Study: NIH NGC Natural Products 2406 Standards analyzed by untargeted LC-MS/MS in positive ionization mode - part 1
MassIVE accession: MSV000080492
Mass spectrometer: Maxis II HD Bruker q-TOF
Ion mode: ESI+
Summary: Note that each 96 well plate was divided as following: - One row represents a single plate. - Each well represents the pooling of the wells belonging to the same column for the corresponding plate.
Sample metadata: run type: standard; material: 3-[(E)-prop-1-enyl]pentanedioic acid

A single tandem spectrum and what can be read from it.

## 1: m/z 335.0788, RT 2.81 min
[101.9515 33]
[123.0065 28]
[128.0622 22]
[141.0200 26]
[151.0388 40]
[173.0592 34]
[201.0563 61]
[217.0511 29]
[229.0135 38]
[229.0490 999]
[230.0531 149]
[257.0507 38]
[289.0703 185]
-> Ion formula probably C16H15O8+. (p = 0.64).
Fragment ions: 201.0563 = C12H9O3+ loss of C4H6O5; 229.0490 = C13H9O4+ loss of C3H6O4; 289.0703 = C15H13O6+ loss of CH2O2
